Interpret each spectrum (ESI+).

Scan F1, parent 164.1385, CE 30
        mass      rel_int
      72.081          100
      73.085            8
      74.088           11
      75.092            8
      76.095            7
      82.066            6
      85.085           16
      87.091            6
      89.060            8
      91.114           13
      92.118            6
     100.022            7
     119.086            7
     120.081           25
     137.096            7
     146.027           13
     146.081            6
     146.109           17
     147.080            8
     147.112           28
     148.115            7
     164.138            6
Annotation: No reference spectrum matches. No confident formula. Mass differences fit NH3 to 147.112. Fragments with one fitting formula: 89.060 C4H9O2+, 87.091 C4H11N2+, 75.092 C3H11N2+, 72.081 C4H10N+. RT = 934 s

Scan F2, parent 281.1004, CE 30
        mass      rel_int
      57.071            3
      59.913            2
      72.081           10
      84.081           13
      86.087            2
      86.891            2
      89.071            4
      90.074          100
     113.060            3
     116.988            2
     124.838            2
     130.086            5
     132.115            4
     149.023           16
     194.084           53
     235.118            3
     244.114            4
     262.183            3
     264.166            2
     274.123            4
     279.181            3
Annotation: Composition C10H18KN4O3+; not identified further. This ion alone may not settle the call. Some main peaks are unassigned, so the spectrum may be mixed. RT = 935 s

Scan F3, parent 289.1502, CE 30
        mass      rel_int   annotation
      70.066           12     C4H8N+
      72.081           19    C4H10N+
      74.079            3
      84.081            7    C5H10N+
     112.112            3    C7H14N+
     114.066            3   C4H8N3O+
     116.071           13  C5H10NO2+
     129.138            3   C7H17N2+
     169.086            3   C9H13O3+
     174.087           17 C6H12N3O3+
     175.119            3 C6H15N4O2+
     192.113            4 C10H14N3O+ (loss of CH7NO4)
     219.133           13 C9H19N2O4+ (loss of C2H2N2O)
     229.100            3
     229.129           26 C9H17N4O3+ (loss of C2H4O2)
     230.133            3
     244.129            4 C10H18N3O4+ (loss of CH3NO)
     253.129           16 C11H17N4O3+ (loss of 2 H2O)
     271.140            8 C11H19N4O4+ (loss of H2O)
     287.108           11
     287.159            3
     289.150          100 C11H21N4O5+ (precursor)
Annotation: Tentative composition C11H21N4O5+. This spectrum alone may not be enough to confirm it. (p = 0.79). RT = 938 s

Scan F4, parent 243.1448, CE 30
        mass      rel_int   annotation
      84.081            4
     129.102           10  C6H13N2O+
     139.086           13  C7H11N2O+
     140.090            1
     167.081           24 C8H11N2O2+ (loss of C2H8N2O)
     168.085            2
     184.108            3
     198.124            5 C9H16N3O2+ (loss of CH3NO)
     208.108            2
     209.092          100
     210.095           11
     226.118           67 C10H16N3O3+ (loss of NH3)
     227.122            7
     243.145           59 C10H19N4O3+ (precursor)
Annotation: Composition C10H19N4O3+; not identified further. Likely class: Carboxylic acids and derivatives. (p = 0.99). RT = 942 s.
Ranked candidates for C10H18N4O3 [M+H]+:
  2-amino-N-(2-oxoazepan-3-yl)butanediamide, NC(=O)CC(N)C(=O)NC1CCCCNC1=O: 0.29
  2-[5-(4-aminobutyl)-3,6-dioxopiperazin-2-yl]acetamide, NCCCCC1NC(=O)C(CC(N)=O)NC1=O (in silico): 0.03
  other: 0.68

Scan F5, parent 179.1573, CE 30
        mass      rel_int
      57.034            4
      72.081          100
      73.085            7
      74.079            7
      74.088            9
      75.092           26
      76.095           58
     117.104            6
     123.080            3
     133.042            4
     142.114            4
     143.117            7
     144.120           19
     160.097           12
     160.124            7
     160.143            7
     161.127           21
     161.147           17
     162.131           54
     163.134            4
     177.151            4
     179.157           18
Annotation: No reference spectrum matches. No confident formula. Mass differences fit NH3 to 162.131, H2O to 161.147, H2O + NH3 to 144.120. Fragments with one fitting formula: 75.092 C3H11N2+. RT = 945 s

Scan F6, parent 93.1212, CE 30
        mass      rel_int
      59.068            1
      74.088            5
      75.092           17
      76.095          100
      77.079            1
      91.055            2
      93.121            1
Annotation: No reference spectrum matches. No confident formula. Mass differences fit NH3 to 76.095. RT = 945 s

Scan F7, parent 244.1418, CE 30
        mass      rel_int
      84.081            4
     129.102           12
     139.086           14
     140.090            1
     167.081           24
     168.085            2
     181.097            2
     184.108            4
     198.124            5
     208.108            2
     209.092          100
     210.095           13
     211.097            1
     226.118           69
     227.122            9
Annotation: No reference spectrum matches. No confident formula. Fragments with one fitting formula: 139.086 C7H11N2O+, 129.102 C6H13N2O+. The spectrum may be mixed. RT = 949 s

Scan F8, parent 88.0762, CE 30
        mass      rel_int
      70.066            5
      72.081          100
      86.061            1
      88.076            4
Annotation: Composition C4H10NO+; not identified further. RT = 951 s

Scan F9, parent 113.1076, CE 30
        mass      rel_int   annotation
      55.055            3
      56.050            4
      58.066            8 C3H8N+ (loss of C3H5N)
      68.050           13 C4H6N+ (loss of C2H7N)
      69.071            4 C5H9+ (loss of CH4N2)
      70.066           68 C4H8N+ (loss of C2H5N)
      71.069            3
      72.081           21 C4H10N+ (loss of C2H3N)
      79.055            3
      83.061            9 C4H7N2+ (loss of C2H6)
      84.081            4 C5H10N+ (loss of CH3N)
      86.061            4
      94.066            3
      95.061          100
      96.081           56 C6H10N+ (loss of NH3)
      97.065            4
      97.076            4 C5H9N2+ (loss of CH4)
      97.085            4
     111.056            2
     111.081            7
     111.092           37
     113.108           53 C6H13N2+ (precursor)
Annotation: Ion C6H13N2+, likely [M+H]+ of C6H12N2; structure open. (p = 0.86). RT = 952 s

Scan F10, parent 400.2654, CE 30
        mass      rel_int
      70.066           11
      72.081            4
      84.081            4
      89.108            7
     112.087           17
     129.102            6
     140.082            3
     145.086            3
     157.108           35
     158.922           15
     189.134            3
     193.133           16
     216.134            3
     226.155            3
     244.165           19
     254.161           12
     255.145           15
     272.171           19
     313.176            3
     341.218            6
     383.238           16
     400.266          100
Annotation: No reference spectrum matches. Ranked ion formulas (unconfirmed): C17H34N7O4+ (score 0.11, explains 87%). Fragments with one fitting formula: 157.108 C6H13N4O+, 140.082 C6H10N3O+, 129.102 C6H13N2O+, 112.087 C5H10N3+, 89.108 C4H13N2+, 84.081 C5H10N+, 72.081 C4H10N+, 70.066 C4H8N+. Possible markers: 70.066 (proline immonium). RT = 953 s

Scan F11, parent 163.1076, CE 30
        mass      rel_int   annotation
      55.055           16      C4H7+
      57.071           22      C4H9+
      70.066           45 C4H8N+ (loss of C2H7NO3)
      72.081           81 C4H10N+ (loss of C2H5NO3)
      73.076           22 C3H9N2+ (loss of C3H6O3)
      74.024           19 C2H4NO2+ (loss of C4H11NO)
      74.088           30
      75.091           27 C3H11N2+ (loss of C3H4O3)
      82.066          100 C5H8N+ (loss of CH7NO3)
      84.081           22 C5H10N+ (loss of CH5NO3)
      87.091           22 C4H11N2+ (loss of C2H4O3)
      89.060           30 C4H9O2+ (loss of C2H6N2O)
      91.114           72
      92.118           36
      99.092           35 C5H11N2+ (loss of CH2O2 + H2O)
     100.022           24
     128.070           23 C6H10NO2+ (loss of H2O + NH3)
     144.081           17
     145.097           74 C6H13N2O2+ (loss of H2O)
     146.027           46
     146.081           27 C6H12NO3+ (loss of NH3)
     161.128           16
Annotation: Ion C6H15N2O3+, likely [M+H]+ of C6H14N2O3; structure open. Likely class: Carboxylic acids and derivatives. (p = 0.83) The spectrum may be mixed. RT = 954 s

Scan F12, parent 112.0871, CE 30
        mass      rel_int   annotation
      55.055            3
      56.050            2
      58.066            6 C3H8N+ (loss of C2H2N2)
      67.055            1
      68.050            4
      69.071            2
      70.066           46 C4H8N+ (loss of CH2N2)
      72.081            5 C4H10N+ (loss of CN2)
      79.055            1
      82.066            1
      83.061            8 C4H7N2+ (loss of CH3N)
      84.081            2
      93.070            2
      94.066            2
      95.061          100 C5H7N2+ (loss of NH3)
      96.064            5
      96.081           29
      97.076            3
     110.060            2
     110.071            1
     112.087           49 C5H10N3+ (precursor)
Annotation: [M+H]+ of C5H9N3, probably Histamine, NCCc1c[nH]cn1. (p = 0.79). RT = 955 s.
Ranked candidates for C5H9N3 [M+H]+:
  Histamine, NCCc1c[nH]cn1: 0.79
  other: 0.21

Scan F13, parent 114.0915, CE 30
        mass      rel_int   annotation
      55.055           12 C4H7+ (loss of C2H5NO)
      58.066            9 C3H8N+ (loss of C3H4O)
      68.050           13 C4H6N+ (loss of C2H6O)
      69.071            7 C5H9+ (loss of CH3NO)
      70.066           84 C4H8N+ (loss of C2H4O)
      72.081          100 C4H10N+ (loss of C2H2O)
      74.097            6
      79.055            3
      83.061            5
      84.081            3
      86.061            4 C4H8NO+ (loss of C2H4)
      95.061           66
      96.064            9
      96.081           41 C6H10N+ (loss of H2O)
      97.065            7 C6H9O+ (loss of NH3)
      97.076            5
      97.085            4
      98.097           10
     112.076            4
     112.087           27
     112.112            4
     114.091           71 C6H12NO+ (precursor)
Annotation: Ion C6H12NO+, likely [M+H]+ of C6H11NO; structure open. (p = 0.75). RT = 955 s

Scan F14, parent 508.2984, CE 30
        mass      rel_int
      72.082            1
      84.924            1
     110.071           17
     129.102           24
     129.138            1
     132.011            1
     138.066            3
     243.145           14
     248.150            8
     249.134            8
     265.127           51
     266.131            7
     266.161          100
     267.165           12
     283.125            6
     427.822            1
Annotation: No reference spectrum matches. No confident formula. Fragments with one fitting formula: 129.102 C6H13N2O+, 110.071 C5H8N3+. Possible markers: 110.071 (histidine immonium). RT = 958 s

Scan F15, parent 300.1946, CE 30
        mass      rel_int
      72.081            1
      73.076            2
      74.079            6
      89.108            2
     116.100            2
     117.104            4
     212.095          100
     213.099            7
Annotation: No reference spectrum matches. No confident formula. RT = 959 s

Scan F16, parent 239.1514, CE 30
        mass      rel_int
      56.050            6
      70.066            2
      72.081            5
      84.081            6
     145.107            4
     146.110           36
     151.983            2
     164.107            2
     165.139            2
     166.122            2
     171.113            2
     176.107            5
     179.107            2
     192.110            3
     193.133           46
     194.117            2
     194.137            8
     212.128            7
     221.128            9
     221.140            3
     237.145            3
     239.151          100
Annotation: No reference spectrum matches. No confident formula. Fragments with one fitting formula: 164.107 C10H14NO+, 84.081 C5H10N+, 72.081 C4H10N+. RT = 962 s

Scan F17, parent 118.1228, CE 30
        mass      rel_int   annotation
      55.055            9 C4H7+ (loss of C2H9NO)
      56.050            2
      58.066            3
      70.066            5 C4H8N+ (loss of C2H8O)
      72.081          100 C4H10N+ (loss of C2H6O)
      73.085            6
      74.079            3
      83.050            1
      86.097            1
      95.049            1
     100.076            3
     100.112            8 C6H14N+ (loss of H2O)
     101.060            5
     116.071            2
     118.123           14 C6H16NO+ (precursor)
Annotation: [M+H]+ of C6H15NO; best candidate, uncertain: N,N-Diethylethanolamine, CCN(CC)CCO. Likely class: Organonitrogen compounds. (p = 0.62) The spectrum may be mixed. RT = 964 s.
Ranked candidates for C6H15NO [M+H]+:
  N,N-Diethylethanolamine, CCN(CC)CCO: 0.62
  other: 0.38

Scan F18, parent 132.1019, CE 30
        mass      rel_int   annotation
      55.055           48 C4H7+ (loss of C2H7NO2)
      57.071            8 C4H9+ (loss of C2H5NO2)
      69.071            4
      70.066           10 C4H8N+ (loss of C2H6O2)
      72.081           20 C4H10N+ (loss of C2H4O2)
      73.065            4 C4H9O+ (loss of C2H5NO)
      82.053            6
      83.043           13
      84.045            6
      84.081            9 C5H10N+ (loss of CH4O2)
      86.097          100 C5H12N+ (loss of CH2O2)
      87.100            5
      88.076            8 C4H10NO+ (loss of C2H4O)
      97.040            5
     110.071           26
     114.092            9 C6H12NO+ (loss of H2O)
     116.066            5
     116.071            6 C5H10NO2+ (loss of CH4)
     116.098           16
     122.071            7
     125.071           29
     132.102            5 C6H14NO2+ (precursor)
Annotation: Ion C6H14NO2+, likely [M+H]+ of C6H13NO2; structure open. (p = 0.90). RT = 966 s.
Ranked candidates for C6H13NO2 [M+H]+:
  Leucine, CC(C)CC(N)C(=O)O: 0.27
  Isoleucine, CCC(C)C(N)C(=O)O: 0.10
  other: 0.63

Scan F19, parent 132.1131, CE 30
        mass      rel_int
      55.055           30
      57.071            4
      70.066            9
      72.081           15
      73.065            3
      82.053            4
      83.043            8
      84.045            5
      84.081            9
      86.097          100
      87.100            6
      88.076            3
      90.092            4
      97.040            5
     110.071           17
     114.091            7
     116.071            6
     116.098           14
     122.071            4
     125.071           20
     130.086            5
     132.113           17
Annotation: Ion C5H14N3O+, likely [M+H]+ of C5H13N3O; structure open. The spectrum may be mixed. RT = 968 s

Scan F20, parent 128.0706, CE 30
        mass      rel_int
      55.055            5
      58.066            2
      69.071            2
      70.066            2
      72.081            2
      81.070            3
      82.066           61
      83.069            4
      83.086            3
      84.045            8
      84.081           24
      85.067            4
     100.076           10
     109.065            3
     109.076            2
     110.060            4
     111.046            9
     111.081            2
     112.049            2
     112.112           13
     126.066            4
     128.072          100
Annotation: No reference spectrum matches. No confident formula. Mass differences fit CO2 to 84.081, CH2O2 to 82.066. Fragments with one fitting formula: 110.060 C6H8NO+, 100.076 C5H10NO+, 84.081 C5H10N+, 84.045 C4H6NO+, 82.066 C5H8N+. Possible markers: 84.081 (lysine or pipecolate immonium). The spectrum may be mixed. RT = 971 s

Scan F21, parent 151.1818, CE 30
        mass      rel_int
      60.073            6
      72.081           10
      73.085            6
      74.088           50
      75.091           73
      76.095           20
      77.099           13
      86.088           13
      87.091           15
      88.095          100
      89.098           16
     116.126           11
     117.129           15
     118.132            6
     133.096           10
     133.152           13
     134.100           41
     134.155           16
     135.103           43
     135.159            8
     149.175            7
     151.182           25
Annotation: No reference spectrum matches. No confident formula. Mass differences fit NH3 to 134.155. RT = 974 s

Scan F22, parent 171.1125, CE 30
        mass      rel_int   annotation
      70.066            9     C4H8N+
      72.045            4 C3H6NO+ (loss of C5H9NO)
      72.081           12 C4H10N+ (loss of C4H5NO2)
      81.070            5 C6H9+ (loss of C2H6N2O2)
      89.071            7 C3H9N2O+ (loss of C5H6O)
      99.092            3 C5H11N2+ (loss of C3H4O2)
     100.112           10 C6H14N+ (loss of C2HNO2)
     109.065           21 C7H9O+ (loss of CH6N2O)
     110.068            4
     111.044            4 C6H7O2+ (loss of C2H8N2)
     111.081            7 C7H11O+ (loss of CH4N2O)
     112.087            8
     123.081            7
     125.096            7
     125.107           19 C7H13N2+ (loss of CH2O2)
     126.091            5 C7H12NO+ (loss of CH3NO)
     141.102            6 C7H13N2O+ (loss of CH2O)
     152.071            6
     153.091            3
     154.086            4 C8H12NO2+ (loss of NH3)
     169.097           18
     171.113          100 C8H15N2O2+ (precursor)
Annotation: Ion C8H15N2O2+, likely [M+H]+ of C8H14N2O2; structure open. (p = 0.84). RT = 975 s.
Ranked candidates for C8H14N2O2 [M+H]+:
  2-methyl-5-propan-2-yl-2,5-dihydropyrazine-3,6-diol, CC1N=C(O)C(C(C)C)N=C1O: 0.16
  1,5-diazecane-2,6-dione, O=C1CCCCNC(=O)CCN1: 0.03
  other: 0.81

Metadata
Species: Mus musculus gut microbiota
MS platform: Thermo Q Exactive Orbitrap
Time: 24 h
Material: culture medium of fecal microbiota
Method: HILIC positive mode
Treatment: 13C-inulin
Dose: 4 g/L
Sample metadata: matrix: Media
Study: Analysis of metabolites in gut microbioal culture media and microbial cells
